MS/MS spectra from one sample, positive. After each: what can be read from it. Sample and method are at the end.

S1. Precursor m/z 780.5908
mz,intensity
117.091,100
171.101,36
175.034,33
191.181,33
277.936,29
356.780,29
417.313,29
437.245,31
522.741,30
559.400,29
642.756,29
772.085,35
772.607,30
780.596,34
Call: Tentative composition C45H83NO7P+. It comes off at 528 s.

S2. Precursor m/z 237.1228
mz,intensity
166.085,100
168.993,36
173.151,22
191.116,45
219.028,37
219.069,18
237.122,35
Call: [M+H]+ of C12H16N2O3; probably Ala-phe, CC(N)C(=O)NC(Cc1ccccc1)C(=O)O or a near isomer. It comes off at 92 s.

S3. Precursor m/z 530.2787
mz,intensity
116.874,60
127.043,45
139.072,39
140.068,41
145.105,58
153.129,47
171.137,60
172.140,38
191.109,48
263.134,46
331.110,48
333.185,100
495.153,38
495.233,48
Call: Fragments with one fitting formula: 153.129 C10H17O+. It comes off at 208 s.

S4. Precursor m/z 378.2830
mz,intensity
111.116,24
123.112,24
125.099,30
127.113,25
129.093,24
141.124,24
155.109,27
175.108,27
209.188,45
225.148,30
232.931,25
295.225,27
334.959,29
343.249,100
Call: Fragments with one fitting formula: 127.113 C8H15O+, 111.116 C8H15+. It comes off at 319 s.

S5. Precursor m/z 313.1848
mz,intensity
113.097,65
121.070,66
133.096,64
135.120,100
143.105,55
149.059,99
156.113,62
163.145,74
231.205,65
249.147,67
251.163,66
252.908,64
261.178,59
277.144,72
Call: Fragments with one fitting formula: 133.096 C5H13N2O2+, 113.097 C7H13O+. It comes off at 292 s.

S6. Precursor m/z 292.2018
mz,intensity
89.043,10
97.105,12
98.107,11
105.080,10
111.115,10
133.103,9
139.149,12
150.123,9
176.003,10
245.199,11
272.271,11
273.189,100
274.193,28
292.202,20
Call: Fragments with one fitting formula: 139.149 C10H19+, 111.115 C8H15+. It comes off at 291 s.

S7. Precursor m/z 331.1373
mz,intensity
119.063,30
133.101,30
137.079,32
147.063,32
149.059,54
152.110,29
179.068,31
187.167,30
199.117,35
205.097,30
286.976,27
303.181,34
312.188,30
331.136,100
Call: Unknown. It comes off at 146 s.

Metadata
Organism: Homo sapiens
Instrument: maXis
Study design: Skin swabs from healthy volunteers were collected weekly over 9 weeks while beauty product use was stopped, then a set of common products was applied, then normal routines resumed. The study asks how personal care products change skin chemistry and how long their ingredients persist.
This injection: treatment: personal products resumed; clinical group: healthy; method: C18 positive ESI, maXis Q-TOF; time: week 9; material: skin swab, Face
Title: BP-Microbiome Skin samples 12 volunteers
